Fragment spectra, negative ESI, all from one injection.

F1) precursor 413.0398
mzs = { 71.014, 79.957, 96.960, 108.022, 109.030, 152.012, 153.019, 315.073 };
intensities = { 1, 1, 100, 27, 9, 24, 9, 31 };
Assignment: Tentative formulas, best first: C13H17O13S- 0.83. Assuming C13H17O13S-: fragments: 315.073 C13H15O9-, 153.019 C7H5O4-, 109.030 C6H5O2-, 96.960 HO4S-. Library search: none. Energy setting: 27.5.

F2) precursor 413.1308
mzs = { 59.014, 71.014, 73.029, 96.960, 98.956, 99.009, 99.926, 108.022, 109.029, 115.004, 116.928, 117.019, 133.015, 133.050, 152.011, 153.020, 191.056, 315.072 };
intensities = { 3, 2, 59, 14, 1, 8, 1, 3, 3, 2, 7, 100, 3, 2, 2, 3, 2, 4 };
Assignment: Small ions: 117.019 C4H5O4-, 99.009 C4H3O3-, 73.029 C3H5O2-. Tentative formulas, best first: C16H21N4O9- 0.49; C15H25O13- 0.42. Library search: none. Energy setting: 27.5.

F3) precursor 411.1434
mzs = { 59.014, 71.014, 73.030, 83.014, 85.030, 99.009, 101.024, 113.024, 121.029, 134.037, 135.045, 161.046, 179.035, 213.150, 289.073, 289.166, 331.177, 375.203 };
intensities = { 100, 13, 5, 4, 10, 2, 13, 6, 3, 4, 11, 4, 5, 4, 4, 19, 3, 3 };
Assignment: Small ions: 113.024 C5H5O3-, 101.024 C4H5O3-, 85.030 C4H5O2-, 73.030 C3H5O2-, 71.014 C3H3O2-, 59.014 C2H3O2-. Tentative formulas, best first: C15H27N2O9S- 0.39. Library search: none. Energy setting: 27.5.

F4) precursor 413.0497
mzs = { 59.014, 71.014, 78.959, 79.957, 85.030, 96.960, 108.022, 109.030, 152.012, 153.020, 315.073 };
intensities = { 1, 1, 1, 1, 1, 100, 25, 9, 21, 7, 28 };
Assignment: Neutral losses: H3PO4 to 315.073. Small ions: 109.030 C6H5O2-. No confident formula. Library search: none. Energy setting: 27.5.

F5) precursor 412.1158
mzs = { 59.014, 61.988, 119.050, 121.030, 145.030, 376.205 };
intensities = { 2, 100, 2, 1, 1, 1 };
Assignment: Tentative formulas, best first: C18H23NO8P- 0.42; C19H23ClNO7- 0.16. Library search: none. Energy setting: 27.5.

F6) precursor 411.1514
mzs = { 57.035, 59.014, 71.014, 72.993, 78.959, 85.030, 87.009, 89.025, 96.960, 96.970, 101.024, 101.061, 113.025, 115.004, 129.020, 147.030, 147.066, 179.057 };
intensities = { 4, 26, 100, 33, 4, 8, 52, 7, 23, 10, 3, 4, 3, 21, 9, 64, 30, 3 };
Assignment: Tentative formulas, best first: C16H27O12- 0.70; C17H23N4O8- 0.22. Assuming C16H27O12-: assigned ions: 147.066 C6H11O4-, 147.030 C5H7O5-, 129.020 C5H5O4-, 115.004 C4H3O4-, 101.061 C5H9O2-, 89.025 C3H5O3-, 87.009 C3H3O3-, 85.030 C4H5O2-, 72.993 C2HO3-, 71.014 C3H3O2-, 59.014 C2H3O2-, 57.035 C3H5O-. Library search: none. Energy setting: 27.5.

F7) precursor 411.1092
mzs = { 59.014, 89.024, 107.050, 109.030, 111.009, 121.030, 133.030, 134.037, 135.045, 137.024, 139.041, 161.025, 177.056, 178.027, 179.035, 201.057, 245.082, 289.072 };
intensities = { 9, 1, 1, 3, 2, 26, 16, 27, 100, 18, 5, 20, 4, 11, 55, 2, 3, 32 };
ion = ["C2H3O2-", "", "", "", "", "C7H5O2-", "C8H5O2-", "C8H6O2-•", "C8H7O2-", "C7H5O3-", "C7H7O3-", "C9H5O3-", "", "C9H6O4-•", "C9H7O4-", "", "", "C15H13O6-"]
Assignment: Ion C22H19O8-, likely [M-H]- of C22H20O8; structure open. Energy setting: 27.5.
Possible structures for C22H20O8 [M-H]- (probability): O=C(C=Cc1ccc(O)c(O)c1)OCC=CCOC(=O)C=Cc1ccc(O)c(O)c1: 21%; not listed: 79%

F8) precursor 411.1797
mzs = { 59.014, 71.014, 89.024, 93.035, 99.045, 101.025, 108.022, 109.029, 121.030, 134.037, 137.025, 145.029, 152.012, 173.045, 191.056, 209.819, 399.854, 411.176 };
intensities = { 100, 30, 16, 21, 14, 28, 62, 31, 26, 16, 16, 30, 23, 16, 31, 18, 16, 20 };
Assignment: Small ions: 109.029 C6H5O2-, 101.025 C4H5O3-, 99.045 C5H7O2-, 93.035 C6H5O-, 89.024 C3H5O3-, 71.014 C3H3O2-, 59.014 C2H3O2-. Possible markers: 93.035 (phenolate), 89.024 (lactate). Tentative formulas, best first: C24H27O6- 0.48. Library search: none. Energy setting: 27.5.

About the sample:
Species named by the depositors: Prunus persica
Instrument: Q Exactive
Study: Reference metabolome of Prunus persica, several tissues, redundant spectra removed
